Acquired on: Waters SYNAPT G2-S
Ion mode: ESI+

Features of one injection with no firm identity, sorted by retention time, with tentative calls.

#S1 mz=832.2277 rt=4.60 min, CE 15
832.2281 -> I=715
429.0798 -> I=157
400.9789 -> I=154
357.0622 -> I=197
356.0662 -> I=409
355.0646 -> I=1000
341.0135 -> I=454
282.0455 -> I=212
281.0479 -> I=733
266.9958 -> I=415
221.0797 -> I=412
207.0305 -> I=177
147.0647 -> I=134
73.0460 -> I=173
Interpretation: Likely siloxane background ion. A better scan would help confirm this.

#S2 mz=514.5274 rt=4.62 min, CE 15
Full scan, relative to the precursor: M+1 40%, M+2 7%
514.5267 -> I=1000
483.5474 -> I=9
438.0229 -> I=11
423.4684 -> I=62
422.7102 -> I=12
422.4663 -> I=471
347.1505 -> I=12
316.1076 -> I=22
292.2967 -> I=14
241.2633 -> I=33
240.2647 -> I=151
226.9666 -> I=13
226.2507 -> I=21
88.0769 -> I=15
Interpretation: Tentative formulas, best first: C36H68N+ 0.18.

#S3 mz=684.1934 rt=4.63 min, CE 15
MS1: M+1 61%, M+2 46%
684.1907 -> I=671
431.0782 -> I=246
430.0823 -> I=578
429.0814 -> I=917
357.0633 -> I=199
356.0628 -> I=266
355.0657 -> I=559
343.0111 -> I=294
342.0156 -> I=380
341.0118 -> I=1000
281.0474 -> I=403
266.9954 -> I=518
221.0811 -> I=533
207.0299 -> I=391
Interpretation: Likely siloxane background ion. A better scan would help confirm this.

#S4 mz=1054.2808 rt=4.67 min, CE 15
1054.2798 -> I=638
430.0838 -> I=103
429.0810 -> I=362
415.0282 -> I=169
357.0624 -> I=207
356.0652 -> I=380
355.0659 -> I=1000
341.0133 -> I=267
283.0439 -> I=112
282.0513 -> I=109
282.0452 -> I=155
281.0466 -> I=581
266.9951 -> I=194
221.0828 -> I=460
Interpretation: Likely siloxane background ion.

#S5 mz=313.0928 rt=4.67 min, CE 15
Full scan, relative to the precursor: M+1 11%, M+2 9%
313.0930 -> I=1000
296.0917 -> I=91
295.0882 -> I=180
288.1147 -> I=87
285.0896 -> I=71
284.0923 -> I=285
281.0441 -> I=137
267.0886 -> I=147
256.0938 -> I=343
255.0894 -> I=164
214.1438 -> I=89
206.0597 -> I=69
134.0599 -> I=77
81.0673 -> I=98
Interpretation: Mass differences fit CH2O2 to 267.0886.

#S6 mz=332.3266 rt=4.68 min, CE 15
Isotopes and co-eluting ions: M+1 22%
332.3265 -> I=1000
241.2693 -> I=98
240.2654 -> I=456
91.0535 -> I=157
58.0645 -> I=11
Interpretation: Tentative formulas, best first: C23H42N+ 0.19.

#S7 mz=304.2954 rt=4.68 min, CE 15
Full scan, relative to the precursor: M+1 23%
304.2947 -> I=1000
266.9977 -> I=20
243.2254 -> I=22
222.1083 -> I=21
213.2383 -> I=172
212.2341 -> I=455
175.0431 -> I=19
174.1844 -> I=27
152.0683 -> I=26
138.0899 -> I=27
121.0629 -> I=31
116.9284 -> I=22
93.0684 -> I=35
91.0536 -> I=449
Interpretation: Best ion formula, uncertain: C21H38N+. A better scan would help confirm this.
Peaks:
- 91.0536 C7H7+
- 93.0684 C7H9+
- 212.2341 C14H30N+ (loss of C7H8)

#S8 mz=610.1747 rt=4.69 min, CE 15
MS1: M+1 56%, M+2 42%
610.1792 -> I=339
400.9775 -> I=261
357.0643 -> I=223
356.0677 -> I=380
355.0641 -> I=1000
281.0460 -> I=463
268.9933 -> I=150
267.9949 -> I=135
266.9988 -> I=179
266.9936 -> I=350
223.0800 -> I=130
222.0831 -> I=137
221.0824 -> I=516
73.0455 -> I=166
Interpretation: Likely siloxane background ion.

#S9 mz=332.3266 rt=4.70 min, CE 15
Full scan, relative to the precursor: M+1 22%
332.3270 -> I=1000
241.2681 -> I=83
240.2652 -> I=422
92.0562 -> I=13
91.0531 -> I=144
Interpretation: Tentative formulas, best first: C23H42N+ 0.21.

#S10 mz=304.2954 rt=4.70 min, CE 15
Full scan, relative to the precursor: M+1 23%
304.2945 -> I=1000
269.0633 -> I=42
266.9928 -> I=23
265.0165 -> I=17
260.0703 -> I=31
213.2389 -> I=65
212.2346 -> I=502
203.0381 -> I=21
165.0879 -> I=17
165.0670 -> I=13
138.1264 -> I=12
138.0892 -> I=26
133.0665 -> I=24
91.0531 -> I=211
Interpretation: Tentative formulas, best first: C16H38N3O2+ 0.19.

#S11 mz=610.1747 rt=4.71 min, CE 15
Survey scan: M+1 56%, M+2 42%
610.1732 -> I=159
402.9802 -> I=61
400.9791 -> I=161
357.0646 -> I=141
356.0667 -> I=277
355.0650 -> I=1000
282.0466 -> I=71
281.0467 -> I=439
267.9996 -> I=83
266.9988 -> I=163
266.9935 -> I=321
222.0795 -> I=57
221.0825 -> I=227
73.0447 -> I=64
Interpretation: Likely siloxane background ion.

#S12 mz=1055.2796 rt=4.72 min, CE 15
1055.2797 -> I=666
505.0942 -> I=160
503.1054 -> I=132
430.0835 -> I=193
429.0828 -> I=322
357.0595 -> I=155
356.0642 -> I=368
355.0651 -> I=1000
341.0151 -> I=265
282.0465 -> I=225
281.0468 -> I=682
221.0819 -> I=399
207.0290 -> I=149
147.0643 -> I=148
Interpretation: Likely siloxane background ion. A better scan would help confirm this.

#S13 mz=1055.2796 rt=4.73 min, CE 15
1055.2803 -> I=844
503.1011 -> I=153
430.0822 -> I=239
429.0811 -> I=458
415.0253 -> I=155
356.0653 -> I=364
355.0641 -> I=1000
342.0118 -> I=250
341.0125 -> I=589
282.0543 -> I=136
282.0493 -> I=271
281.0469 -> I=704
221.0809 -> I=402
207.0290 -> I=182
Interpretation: Likely siloxane background ion.

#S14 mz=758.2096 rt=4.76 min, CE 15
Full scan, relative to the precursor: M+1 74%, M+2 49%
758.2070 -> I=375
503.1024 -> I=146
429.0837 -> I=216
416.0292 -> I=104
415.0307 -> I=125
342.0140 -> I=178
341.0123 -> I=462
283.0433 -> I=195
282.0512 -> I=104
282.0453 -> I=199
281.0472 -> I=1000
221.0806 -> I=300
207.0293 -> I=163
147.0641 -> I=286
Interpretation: Likely siloxane background ion.

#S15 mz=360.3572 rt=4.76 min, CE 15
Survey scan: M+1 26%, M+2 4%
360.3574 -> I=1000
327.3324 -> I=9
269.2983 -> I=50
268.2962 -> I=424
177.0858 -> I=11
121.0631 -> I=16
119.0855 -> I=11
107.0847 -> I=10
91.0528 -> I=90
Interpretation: [M]+ of C25H46N; probably Cetalkonium, CCCCCCCCCCCCCCCC[N+](C)(C)Cc1ccccc1 or a near isomer. Class: Benzene and substituted derivatives.
Candidates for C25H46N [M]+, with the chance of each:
- Cetalkonium, CCCCCCCCCCCCCCCC[N+](C)(C)Cc1ccccc1 0.81
- not listed 0.19
Peaks:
- 91.0528 C7H7+
- 268.2962 C18H38N+ (loss of C7H8)
- 360.3574 C25H46N+ (precursor)

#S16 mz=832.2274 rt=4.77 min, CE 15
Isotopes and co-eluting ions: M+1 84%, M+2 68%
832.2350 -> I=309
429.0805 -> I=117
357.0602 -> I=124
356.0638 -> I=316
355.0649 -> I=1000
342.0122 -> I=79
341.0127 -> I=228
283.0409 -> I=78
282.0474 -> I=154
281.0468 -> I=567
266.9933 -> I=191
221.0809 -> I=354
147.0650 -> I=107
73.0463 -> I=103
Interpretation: Likely siloxane background ion.

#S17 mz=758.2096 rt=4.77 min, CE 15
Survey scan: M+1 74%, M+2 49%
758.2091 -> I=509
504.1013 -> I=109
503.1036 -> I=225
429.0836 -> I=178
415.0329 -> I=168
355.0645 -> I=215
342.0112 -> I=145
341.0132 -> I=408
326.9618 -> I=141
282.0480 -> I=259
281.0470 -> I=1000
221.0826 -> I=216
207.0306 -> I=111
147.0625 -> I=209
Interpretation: Likely siloxane background ion.

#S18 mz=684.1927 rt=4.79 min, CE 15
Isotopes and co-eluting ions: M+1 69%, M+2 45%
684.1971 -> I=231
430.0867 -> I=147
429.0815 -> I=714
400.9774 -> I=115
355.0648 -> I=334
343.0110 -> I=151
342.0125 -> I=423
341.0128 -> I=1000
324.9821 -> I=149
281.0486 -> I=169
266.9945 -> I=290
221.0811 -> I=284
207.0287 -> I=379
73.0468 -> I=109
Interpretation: Likely siloxane background ion.

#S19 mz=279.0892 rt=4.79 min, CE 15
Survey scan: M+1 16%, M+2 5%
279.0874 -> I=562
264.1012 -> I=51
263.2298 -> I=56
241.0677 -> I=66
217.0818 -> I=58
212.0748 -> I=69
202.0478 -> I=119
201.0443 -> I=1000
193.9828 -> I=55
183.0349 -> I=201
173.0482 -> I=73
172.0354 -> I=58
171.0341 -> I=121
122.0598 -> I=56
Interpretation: Mass differences fit C6H6 to 201.0443. Tentative formulas, best first: C12H15N4O2S+ 0.09.

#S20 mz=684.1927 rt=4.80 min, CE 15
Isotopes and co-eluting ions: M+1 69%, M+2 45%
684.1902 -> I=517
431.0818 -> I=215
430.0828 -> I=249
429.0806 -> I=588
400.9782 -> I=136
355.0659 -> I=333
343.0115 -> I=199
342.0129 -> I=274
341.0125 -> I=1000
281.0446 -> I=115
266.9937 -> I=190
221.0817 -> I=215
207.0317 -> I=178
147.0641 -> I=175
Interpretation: Likely siloxane background ion. A better scan would help confirm this.

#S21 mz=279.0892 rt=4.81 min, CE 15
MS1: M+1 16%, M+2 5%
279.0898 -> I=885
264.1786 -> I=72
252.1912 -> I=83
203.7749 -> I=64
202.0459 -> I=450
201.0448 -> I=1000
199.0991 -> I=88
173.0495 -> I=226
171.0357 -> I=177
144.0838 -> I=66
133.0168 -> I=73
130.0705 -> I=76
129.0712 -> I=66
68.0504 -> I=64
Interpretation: By mass alone: 68.0504 C4H6N+. Tentative formulas, best first: C12H15N4O2S+ 0.10.

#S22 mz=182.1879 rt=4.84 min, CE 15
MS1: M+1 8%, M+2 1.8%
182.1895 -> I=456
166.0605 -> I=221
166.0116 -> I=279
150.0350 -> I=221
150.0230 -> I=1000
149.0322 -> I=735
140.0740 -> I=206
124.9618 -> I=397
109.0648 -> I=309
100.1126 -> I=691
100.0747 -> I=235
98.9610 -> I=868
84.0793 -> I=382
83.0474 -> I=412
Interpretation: By mass alone: 84.0793 C5H10N+. Often a marker: 84.0793 (lysine or pipecolate immonium); isomers are possible.

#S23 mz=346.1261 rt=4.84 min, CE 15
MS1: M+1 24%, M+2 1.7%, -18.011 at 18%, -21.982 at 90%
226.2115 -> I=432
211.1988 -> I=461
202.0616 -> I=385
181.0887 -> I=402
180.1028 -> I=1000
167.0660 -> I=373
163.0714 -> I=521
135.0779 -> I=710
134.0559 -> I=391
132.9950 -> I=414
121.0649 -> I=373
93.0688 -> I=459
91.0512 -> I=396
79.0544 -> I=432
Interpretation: By mass alone: 79.0544 C6H7+.

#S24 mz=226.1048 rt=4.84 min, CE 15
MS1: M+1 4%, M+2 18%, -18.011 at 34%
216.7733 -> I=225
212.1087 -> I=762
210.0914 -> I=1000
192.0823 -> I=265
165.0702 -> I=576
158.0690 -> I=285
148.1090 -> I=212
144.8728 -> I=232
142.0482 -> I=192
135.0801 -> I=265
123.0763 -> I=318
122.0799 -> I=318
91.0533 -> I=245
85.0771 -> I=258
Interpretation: By mass alone: 122.0799 C4H12NO3+, 85.0771 C4H9N2+.

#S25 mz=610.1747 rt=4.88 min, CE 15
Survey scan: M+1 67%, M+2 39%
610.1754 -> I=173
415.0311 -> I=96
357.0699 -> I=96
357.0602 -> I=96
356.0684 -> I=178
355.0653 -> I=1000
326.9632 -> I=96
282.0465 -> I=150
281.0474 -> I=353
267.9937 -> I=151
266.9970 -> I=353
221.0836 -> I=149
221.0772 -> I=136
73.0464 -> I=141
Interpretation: Likely siloxane background ion.

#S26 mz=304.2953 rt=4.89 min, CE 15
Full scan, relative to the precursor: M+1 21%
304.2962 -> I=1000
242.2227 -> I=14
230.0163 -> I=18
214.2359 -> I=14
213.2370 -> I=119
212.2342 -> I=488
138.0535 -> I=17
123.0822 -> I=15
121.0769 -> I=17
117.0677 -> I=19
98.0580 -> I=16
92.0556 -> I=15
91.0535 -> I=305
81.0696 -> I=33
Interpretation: Tentative formulas, best first: C16H38N3O2+ 0.23.

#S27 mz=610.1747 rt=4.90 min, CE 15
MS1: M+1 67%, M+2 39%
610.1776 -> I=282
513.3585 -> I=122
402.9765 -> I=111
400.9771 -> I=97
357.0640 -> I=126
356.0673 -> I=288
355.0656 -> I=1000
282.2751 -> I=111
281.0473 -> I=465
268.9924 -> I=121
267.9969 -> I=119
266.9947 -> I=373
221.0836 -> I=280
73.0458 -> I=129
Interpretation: Likely siloxane background ion.

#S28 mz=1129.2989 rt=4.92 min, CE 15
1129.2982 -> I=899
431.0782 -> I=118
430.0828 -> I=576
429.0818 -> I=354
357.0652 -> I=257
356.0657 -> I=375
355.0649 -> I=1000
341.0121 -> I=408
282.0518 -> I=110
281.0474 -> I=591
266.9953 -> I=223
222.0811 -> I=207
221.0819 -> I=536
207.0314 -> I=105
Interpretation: Likely siloxane background ion.

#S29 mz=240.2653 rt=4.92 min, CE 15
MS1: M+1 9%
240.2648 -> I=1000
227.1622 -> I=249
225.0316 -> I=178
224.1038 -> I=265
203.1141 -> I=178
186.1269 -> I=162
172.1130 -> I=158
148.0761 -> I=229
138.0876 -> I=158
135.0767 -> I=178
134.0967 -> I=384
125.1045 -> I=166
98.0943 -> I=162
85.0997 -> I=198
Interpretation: By mass alone: 98.0943 C6H12N+, 85.0997 C6H13+.
